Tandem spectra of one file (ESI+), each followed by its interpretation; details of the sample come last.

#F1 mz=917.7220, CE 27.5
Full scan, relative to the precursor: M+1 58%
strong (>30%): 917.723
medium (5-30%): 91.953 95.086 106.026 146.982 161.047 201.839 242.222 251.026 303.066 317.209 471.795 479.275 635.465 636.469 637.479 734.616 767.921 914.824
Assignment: Ion formula probably C57H98NaO7+. A better scan would help confirm this. RT = 17.1 min

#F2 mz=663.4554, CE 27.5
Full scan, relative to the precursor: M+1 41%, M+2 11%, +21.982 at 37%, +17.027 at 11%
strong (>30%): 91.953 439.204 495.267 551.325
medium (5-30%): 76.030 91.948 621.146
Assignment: [M+H]+ of C42H63O4P, probably Tris(2,4-di-tert-butylphenyl)phosphate, CC(C)(C)c1ccc(OP(=O)(Oc2ccc(C(C)(C)C)cc2C(C)(C)C)Oc2ccc(C(C)(C)C)cc2C(C)(C)C)c(C(C)(C)C)c1. A better scan would help confirm this. (p = 0.74). RT = 17.2 min.
Candidates for C42H63O4P [M+H]+, with the chance of each: Tris(2,4-di-tert-butylphenyl)phosphate, CC(C)(C)c1ccc(OP(=O)(Oc2ccc(C(C)(C)C)cc2C(C)(C)C)Oc2ccc(C(C)(C)C)cc2C(C)(C)C)c(C(C)(C)C)c1 74%; tris(3,5-ditert-butylphenyl) phosphate, CC(C)(C)c1cc(OP(=O)(Oc2cc(C(C)(C)C)cc(C(C)(C)C)c2)Oc2cc(C(C)(C)C)cc(C(C)(C)C)c2)cc(C(C)(C)C)c1 4%; other 22%

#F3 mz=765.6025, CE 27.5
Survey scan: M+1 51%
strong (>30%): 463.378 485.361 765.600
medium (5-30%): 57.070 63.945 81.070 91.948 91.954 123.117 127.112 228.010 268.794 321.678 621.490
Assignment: Ion formula probably C49H81O6+. RT = 17.1 min

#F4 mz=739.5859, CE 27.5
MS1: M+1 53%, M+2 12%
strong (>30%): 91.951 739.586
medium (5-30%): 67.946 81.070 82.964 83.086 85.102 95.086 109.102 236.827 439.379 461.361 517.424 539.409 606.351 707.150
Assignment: Composition C45H80NaO6+; not identified further. Class: Glycerolipids. (p = 0.97). RT = 17.0 min

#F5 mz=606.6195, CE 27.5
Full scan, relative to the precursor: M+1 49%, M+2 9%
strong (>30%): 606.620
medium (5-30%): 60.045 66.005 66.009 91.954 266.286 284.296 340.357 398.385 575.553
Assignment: A weak lead: Cer 40:0;O2, C40H81NO3, [M+H-H2O]+. (p = 0.51). RT = 17.2 min

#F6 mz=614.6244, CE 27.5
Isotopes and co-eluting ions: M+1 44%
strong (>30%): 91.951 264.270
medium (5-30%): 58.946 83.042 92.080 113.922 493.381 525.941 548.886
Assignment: Ion formula probably C42H80NO+. A better scan would help confirm this. Some main peaks are unassigned, so the spectrum may be mixed. RT = 17.0 min

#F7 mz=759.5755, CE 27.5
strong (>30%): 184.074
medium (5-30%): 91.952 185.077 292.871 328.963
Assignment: A weak lead: PC 34:2, C42H80NO8P, [M+H]+. What was isolated is the M+1 isotope of that ion. (p = 0.70). RT = 17.2 min

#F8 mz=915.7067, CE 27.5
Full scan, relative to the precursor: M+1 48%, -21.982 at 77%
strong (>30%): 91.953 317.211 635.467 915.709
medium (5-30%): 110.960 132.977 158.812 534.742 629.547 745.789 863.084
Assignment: Ion formula probably C57H96NaO7+. RT = 17.0 min

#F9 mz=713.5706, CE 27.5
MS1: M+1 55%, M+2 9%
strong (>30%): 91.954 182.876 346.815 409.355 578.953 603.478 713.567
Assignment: Composition C43H78NaO6+; not identified further. Another ion of the same compound would help confirm this. Some main peaks are unassigned, so the spectrum may be mixed. RT = 17.1 min

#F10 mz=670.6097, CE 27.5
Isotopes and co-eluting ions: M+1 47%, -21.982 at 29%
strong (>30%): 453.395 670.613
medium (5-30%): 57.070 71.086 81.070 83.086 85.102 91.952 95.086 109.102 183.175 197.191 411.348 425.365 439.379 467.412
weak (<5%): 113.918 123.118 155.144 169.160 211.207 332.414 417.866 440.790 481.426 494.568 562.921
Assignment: A weak lead: Cer 42:2;O2, C42H81NO3, [M+Na]+. Another ion of the same compound would help confirm this. (p = 0.65). RT = 17.0 min

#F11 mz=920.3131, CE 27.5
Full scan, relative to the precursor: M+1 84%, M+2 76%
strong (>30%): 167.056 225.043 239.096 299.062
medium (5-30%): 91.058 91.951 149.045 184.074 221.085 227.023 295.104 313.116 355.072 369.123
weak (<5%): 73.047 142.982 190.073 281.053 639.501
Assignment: Likely siloxane background ion. (p = 0.95). RT = 17.1 min

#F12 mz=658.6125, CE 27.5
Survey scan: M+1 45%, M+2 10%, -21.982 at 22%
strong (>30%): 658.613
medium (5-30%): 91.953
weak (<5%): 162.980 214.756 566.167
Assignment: Likely inorganic or metal-containing ion. (p = 0.65). RT = 17.2 min

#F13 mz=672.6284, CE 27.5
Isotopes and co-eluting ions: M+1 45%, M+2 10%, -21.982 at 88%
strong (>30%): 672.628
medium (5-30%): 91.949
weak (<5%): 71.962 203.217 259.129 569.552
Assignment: Likely inorganic or metal-containing ion. (p = 0.65). RT = 17.1 min

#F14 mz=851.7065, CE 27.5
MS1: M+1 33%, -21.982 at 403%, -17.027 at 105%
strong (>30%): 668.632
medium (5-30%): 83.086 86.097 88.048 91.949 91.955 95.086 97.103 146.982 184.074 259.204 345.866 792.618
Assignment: Low-mass fragments fit 95.086 C7H11+, 86.097 C5H12N+, 83.086 C6H11+. RT = 17.2 min

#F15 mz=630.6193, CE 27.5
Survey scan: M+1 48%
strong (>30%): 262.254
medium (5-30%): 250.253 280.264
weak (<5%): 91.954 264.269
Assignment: A weak lead: Cer 42:2;O2, C42H81NO3, [M+H-H2O]+. (p = 0.64). RT = 17.0 min

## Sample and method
MS platform: Thermo Q Exactive Orbitrap
Run type: pooled QC
Run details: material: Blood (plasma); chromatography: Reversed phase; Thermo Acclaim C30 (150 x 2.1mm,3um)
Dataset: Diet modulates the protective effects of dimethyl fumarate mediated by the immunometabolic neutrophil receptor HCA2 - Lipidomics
